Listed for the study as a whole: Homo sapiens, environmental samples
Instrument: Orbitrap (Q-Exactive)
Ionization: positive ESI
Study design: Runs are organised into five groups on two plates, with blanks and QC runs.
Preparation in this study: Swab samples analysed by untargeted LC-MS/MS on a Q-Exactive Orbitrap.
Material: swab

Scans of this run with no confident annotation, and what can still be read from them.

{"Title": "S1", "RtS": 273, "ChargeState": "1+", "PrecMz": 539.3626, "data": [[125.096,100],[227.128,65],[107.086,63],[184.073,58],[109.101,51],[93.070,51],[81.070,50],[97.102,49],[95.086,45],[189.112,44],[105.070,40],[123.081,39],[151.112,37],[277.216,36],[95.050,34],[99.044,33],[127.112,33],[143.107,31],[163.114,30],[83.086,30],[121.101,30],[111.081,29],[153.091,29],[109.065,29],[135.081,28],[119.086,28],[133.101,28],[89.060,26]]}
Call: Tentative formulas, best first: C27H57O6P2+ (score 0.79, explains 96%). If right, neutral C27H56O6P2, [M+H]+. If C27H57O6P2+: fragment formulas: 277.216 C18H29O2+, 153.091 C9H13O2+, 151.112 C10H15O+, 143.107 C8H15O2+, 133.101 C10H13+, 127.112 C8H15O+, 121.101 C9H13+, 119.086 C9H11+, 111.081 C7H11O+, 109.101 C8H13+, 109.065 C7H9O+, 107.086 C8H11+, 105.070 C8H9+, 99.044 C5H7O2+, 97.102 C7H13+, 95.086 C7H11+, 95.050 C6H7O+, 93.070 C7H9+, 83.086 C6H11+, 81.070 C6H9+. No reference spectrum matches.

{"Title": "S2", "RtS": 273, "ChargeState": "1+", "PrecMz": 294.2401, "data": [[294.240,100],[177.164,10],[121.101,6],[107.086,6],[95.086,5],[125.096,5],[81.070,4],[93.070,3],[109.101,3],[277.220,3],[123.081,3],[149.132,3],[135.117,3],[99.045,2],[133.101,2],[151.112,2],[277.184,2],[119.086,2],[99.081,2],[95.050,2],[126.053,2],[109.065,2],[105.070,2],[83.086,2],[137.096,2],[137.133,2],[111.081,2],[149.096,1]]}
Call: Low-mass fragments fit 99.081 C6H11O+, 93.070 C7H9+, 83.086 C6H11+, 81.070 C6H9+. No formula scored well. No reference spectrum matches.

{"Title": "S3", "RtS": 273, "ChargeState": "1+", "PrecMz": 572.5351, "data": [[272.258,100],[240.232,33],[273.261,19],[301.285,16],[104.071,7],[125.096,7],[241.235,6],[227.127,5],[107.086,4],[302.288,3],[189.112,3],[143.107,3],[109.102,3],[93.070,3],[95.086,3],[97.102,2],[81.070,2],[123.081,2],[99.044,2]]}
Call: Low-mass fragments fit 104.071 C4H10NO2+. No formula scored well. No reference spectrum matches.

{"Title": "S4", "RtS": 274, "ChargeState": "1+", "PrecMz": 335.2196, "data": [[335.219,100,"C18H32NaO4+ (precursor)"],[294.240,40],[125.096,11],[81.070,10,"C6H9+"],[107.086,10,"C8H11+"],[295.243,10],[93.070,10,"C7H9+"],[95.086,9,"C7H11+"],[151.112,8,"C10H15O+"],[109.065,8,"C7H9O+"],[119.086,7,"C9H11+"],[85.065,7,"C5H9O+"],[133.101,7,"C10H13+"],[121.101,7,"C9H13+"],[109.101,7,"C8H13+"],[111.081,6,"C7H11O+"],[159.116,6,"C12H15+"],[123.081,6],[99.081,6,"C6H11O+"],[317.216,6],[149.096,6,"C10H13O+"],[135.081,6],[99.044,6,"C5H7O2+"],[105.070,6,"C8H9+"],[147.117,5,"C11H15+"],[163.111,5,"C11H15O+"],[167.106,5,"C10H15O2+"],[153.091,4,"C9H13O2+"]]}
Call: Ion C18H32NaO4+, likely [M+Na]+ of C18H32O4; structure open. A better scan would help confirm this.

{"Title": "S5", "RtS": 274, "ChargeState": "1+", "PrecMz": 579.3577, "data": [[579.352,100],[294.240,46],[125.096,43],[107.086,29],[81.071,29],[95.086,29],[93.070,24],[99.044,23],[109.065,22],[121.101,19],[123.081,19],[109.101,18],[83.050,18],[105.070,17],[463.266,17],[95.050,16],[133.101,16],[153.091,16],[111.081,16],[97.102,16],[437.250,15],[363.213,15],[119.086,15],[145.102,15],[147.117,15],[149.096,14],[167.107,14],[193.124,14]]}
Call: Best ion formula, uncertain: C28H52NO11+. What was isolated is the M+1 isotope of that ion.

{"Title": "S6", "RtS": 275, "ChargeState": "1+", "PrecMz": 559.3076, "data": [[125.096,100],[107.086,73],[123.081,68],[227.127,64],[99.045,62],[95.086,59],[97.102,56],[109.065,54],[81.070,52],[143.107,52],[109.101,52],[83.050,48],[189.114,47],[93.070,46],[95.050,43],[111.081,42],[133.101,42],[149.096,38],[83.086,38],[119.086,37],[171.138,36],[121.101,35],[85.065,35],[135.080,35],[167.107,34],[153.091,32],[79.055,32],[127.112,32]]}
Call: Low-mass fragments fit 171.138 C10H19O2+, 149.096 C10H13O+, 143.107 C8H15O2+, 133.101 C10H13+, 127.112 C8H15O+, 121.101 C9H13+, 119.086 C9H11+, 111.081 C7H11O+, 109.101 C8H13+, 109.065 C7H9O+, 107.086 C8H11+, 99.045 C5H7O2+, 97.102 C7H13+, 95.086 C7H11+, 95.050 C6H7O+, 93.070 C7H9+, 85.065 C5H9O+, 83.086 C6H11+, 83.050 C5H7O+, 81.070 C6H9+, 79.055 C6H7+. Tentative formulas, best first: C23H47N2O13+ (score 0.17, explains 100%). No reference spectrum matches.

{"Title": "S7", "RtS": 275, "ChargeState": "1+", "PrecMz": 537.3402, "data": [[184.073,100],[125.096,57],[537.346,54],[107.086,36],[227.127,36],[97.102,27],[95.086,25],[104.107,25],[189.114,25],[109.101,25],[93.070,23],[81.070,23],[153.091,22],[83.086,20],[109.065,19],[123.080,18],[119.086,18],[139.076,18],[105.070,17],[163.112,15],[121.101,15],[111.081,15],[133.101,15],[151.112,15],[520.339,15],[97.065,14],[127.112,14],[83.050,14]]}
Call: Low-mass fragments fit 163.112 C11H15O+, 151.112 C10H15O+, 133.101 C10H13+, 127.112 C8H15O+, 121.101 C9H13+, 119.086 C9H11+, 111.081 C7H11O+, 109.101 C8H13+, 109.065 C7H9O+, 107.086 C8H11+, 105.070 C8H9+, 104.107 C5H14NO+, 97.102 C7H13+, 97.065 C6H9O+, 95.086 C7H11+, 93.070 C7H9+, 83.086 C6H11+, 83.050 C5H7O+, 81.070 C6H9+. Often a marker: 104.107 (choline); isomers are possible. No formula scored well. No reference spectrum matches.

{"Title": "S8", "RtS": 275, "ChargeState": "1+", "PrecMz": 605.3510, "data": [[125.096,100],[189.112,94,"C9H17O4+"],[227.128,74,"C12H19O4+"],[97.102,58,"C7H13+"],[109.101,50,"C8H13+"],[173.117,48,"C9H17O3+"],[294.240,46],[245.138,43,"C12H21O5+"],[107.086,36,"C8H11+"],[369.227,34,"C20H33O6+"],[387.239,34,"C20H35O7+"],[95.086,27,"C7H11+"],[445.243,26,"C22H37O9+"],[155.106,23,"C9H15O2+"],[83.086,23,"C6H11+"],[143.107,21,"C8H15O2+"],[81.070,20,"C6H9+"],[123.081,19],[153.091,18,"C9H13O2+"],[171.102,17,"C9H15O3+"],[399.241,16],[93.070,16,"C7H9+"],[417.252,15],[111.081,15,"C7H11O+"],[95.050,14,"C6H7O+"],[135.081,14],[79.055,14,"C6H7+"],[137.096,14,"C9H13O+"]]}
Call: Best ion formula, uncertain: C30H53O12+.

{"Title": "S9", "RtS": 275, "ChargeState": "1+", "PrecMz": 575.3037, "data": [[227.128,100,"C12H19O4+"],[213.112,61,"C11H17O4+"],[125.096,51],[189.112,48,"C9H17O4+"],[83.086,35,"C6H11+"],[175.097,34,"C8H15O4+"],[97.102,30,"C7H13+"],[387.200,26,"C19H31O8+"],[401.216,24,"C20H33O8+"],[111.081,24,"C7H11O+"],[383.206,20,"C20H31O7+"],[153.091,17,"C9H13O2+"],[539.284,16,"C28H43O10+ (loss of 2 H2O)"],[139.075,16,"C8H11O2+"],[228.131,16],[369.190,15,"C19H29O7+"],[157.086,15,"C8H13O3+"],[107.086,14,"C8H11+"],[245.138,14,"C12H21O5+"],[143.070,14,"C7H11O3+"],[199.096,12,"C10H15O4+"],[231.122,12,"C11H19O5+"],[557.294,12,"C28H45O11+ (loss of H2O)"],[415.232,12,"C21H35O8+"],[171.102,11,"C9H15O3+"],[93.070,10,"C7H9+"],[81.070,9,"C6H9+"],[95.086,8,"C7H11+"]]}
Call: Best ion formula, uncertain: C28H47O12+.

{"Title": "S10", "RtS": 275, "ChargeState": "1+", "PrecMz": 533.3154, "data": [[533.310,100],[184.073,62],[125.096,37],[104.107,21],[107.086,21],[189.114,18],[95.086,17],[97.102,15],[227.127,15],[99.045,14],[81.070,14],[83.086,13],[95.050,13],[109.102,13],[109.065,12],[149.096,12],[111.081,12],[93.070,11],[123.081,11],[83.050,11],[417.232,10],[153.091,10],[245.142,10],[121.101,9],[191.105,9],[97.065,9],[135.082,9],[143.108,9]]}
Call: Low-mass fragments fit 149.096 C10H13O+, 121.101 C9H13+, 111.081 C7H11O+, 109.102 C8H13+, 109.065 C7H9O+, 107.086 C8H11+, 104.107 C5H14NO+, 99.045 C5H7O2+, 97.102 C7H13+, 97.065 C6H9O+, 95.086 C7H11+, 95.050 C6H7O+, 93.070 C7H9+, 83.086 C6H11+, 83.050 C5H7O+, 81.070 C6H9+. Often a marker: 104.107 (choline); isomers are possible. Tentative formulas, best first: C28H45N4O4S+ (score 0.16, explains 100%). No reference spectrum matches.

{"Title": "S11", "RtS": 275, "ChargeState": "1+", "PrecMz": 301.2845, "data": [[240.232,100,"C15H30NO+ (loss of C2H7NO)"],[241.235,22],[301.285,12,"C17H37N2O2+ (precursor)"],[183.174,2]]}
Call: [M+H]+ of C17H36N2O2; probably lauramidopropyl dimethylamine oxide, CCCCCCCCCCCC(=O)NCCC[N+](C)(C)[O-] or a near isomer.
Ranked candidates for C17H36N2O2 [M+H]+: lauramidopropyl dimethylamine oxide, CCCCCCCCCCCC(=O)NCCC[N+](C)(C)[O-] (76%); other (24%)

{"Title": "S12", "RtS": 276, "ChargeState": "1+", "PrecMz": 592.3293, "data": [[227.128,100,"C12H19O4+"],[189.112,41,"C9H17O4+"],[125.096,39],[213.112,38,"C11H17O4+"],[387.200,34,"C19H31O8+"],[97.102,25,"C7H13+"],[539.283,19],[175.097,18,"C8H15O4+"],[245.138,17,"C12H21O5+"],[401.216,17,"C20H33O8+"],[83.086,17,"C6H11+"],[383.206,15,"C20H31O7+"],[557.293,15],[415.232,15,"C21H35O8+"],[369.190,14,"C19H29O7+"],[143.070,14,"C7H11O3+"],[228.131,14],[199.096,12,"C10H15O4+"],[111.081,12,"C7H11O+"],[397.221,11,"C21H33O7+"],[153.091,10,"C9H13O2+"],[107.086,10,"C8H11+"],[171.101,10,"C9H15O3+"],[139.075,9,"C8H11O2+"],[157.086,8,"C8H13O3+"],[388.204,8],[135.081,7],[521.273,7]]}
Call: Best ion formula, uncertain: C28H50NO12+.

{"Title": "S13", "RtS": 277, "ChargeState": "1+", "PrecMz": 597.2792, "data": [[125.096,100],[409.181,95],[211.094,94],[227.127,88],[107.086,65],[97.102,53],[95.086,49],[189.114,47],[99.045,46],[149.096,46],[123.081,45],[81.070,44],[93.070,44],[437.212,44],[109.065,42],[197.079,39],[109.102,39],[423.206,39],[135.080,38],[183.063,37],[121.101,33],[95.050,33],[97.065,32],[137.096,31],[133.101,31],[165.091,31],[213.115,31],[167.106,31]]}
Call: Low-mass fragments fit 165.091 C10H13O2+, 149.096 C10H13O+, 137.096 C9H13O+, 133.101 C10H13+, 121.101 C9H13+, 109.102 C8H13+, 109.065 C7H9O+, 107.086 C8H11+, 99.045 C5H7O2+, 97.102 C7H13+, 97.065 C6H9O+, 95.086 C7H11+, 95.050 C6H7O+, 93.070 C7H9+, 81.070 C6H9+. No formula scored well. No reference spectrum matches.

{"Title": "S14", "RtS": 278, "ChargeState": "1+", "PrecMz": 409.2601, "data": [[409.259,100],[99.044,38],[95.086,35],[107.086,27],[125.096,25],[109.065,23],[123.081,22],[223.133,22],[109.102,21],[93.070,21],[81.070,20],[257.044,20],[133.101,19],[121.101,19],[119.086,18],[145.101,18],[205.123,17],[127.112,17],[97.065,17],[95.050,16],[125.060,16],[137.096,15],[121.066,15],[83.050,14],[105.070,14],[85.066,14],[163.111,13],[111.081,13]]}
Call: Low-mass fragments fit 145.101 C11H13+, 137.096 C9H13O+, 133.101 C10H13+, 127.112 C8H15O+, 125.060 C7H9O2+, 121.101 C9H13+, 119.086 C9H11+, 111.081 C7H11O+, 109.102 C8H13+, 109.065 C7H9O+, 107.086 C8H11+, 105.070 C8H9+, 99.044 C5H7O2+, 97.065 C6H9O+, 95.086 C7H11+, 95.050 C6H7O+, 93.070 C7H9+, 83.050 C5H7O+, 81.070 C6H9+. Tentative formulas, best first: C24H33N4O2+ (score 0.29, explains 95%). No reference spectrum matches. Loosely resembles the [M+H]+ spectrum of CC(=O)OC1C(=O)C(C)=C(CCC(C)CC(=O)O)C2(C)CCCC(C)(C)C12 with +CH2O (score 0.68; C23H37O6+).

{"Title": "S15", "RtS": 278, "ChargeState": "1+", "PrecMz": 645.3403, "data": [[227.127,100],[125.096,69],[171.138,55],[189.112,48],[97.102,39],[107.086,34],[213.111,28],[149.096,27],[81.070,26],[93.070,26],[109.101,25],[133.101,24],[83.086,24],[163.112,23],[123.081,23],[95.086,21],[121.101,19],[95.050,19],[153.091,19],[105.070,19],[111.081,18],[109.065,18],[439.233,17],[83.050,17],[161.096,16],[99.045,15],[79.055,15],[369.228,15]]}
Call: Low-mass fragments fit 171.138 C10H19O2+, 163.112 C11H15O+, 149.096 C10H13O+, 133.101 C10H13+, 121.101 C9H13+, 111.081 C7H11O+, 109.101 C8H13+, 109.065 C7H9O+, 107.086 C8H11+, 105.070 C8H9+, 99.045 C5H7O2+, 97.102 C7H13+, 95.086 C7H11+, 95.050 C6H7O+, 93.070 C7H9+, 83.086 C6H11+, 83.050 C5H7O+, 81.070 C6H9+, 79.055 C6H7+. Tentative formulas, best first: C37H50NaO8+ (score 0.10, explains 95%). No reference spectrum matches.
